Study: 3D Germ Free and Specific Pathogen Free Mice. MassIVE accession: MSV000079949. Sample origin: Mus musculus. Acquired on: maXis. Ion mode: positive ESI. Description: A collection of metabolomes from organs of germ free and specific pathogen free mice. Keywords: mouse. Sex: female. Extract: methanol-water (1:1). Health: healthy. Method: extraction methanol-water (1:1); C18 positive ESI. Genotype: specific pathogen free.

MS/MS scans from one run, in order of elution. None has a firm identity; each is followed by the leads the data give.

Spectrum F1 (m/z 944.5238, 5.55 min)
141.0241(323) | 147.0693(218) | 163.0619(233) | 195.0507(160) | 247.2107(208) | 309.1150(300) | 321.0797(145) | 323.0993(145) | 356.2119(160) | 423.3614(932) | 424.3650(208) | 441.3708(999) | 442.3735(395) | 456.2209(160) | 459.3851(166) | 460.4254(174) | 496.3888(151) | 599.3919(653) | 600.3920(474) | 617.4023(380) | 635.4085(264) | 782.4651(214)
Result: Ion formula probably C47H78NO18+.

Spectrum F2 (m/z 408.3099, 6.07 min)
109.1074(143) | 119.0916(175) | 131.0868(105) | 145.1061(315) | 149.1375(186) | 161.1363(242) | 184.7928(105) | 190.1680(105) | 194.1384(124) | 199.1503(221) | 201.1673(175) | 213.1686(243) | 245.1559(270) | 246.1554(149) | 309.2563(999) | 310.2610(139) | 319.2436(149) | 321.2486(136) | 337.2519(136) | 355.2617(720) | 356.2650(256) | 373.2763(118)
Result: Fragment formulas: 355.2617 C24H35O2+, 319.2436 C24H31+, 309.2563 C23H33+. [M+NH4]+ of C24H38O4; a weak lead is 12-Ketolithocholic acid, CC(CCC(=O)O)C1CCC2C3CCC4CC(O)CCC4(C)C3CC(=O)C12C or something close to it. Some main peaks are unassigned, so the spectrum may be mixed.

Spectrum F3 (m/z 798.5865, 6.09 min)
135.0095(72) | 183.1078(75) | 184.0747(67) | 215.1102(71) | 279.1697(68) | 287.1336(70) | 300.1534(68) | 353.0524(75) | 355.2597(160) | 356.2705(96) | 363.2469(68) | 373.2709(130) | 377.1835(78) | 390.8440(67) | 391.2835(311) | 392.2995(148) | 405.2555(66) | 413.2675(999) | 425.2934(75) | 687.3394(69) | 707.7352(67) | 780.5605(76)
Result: Ion formula probably C48H80NO8+. This ion alone may not settle the call.
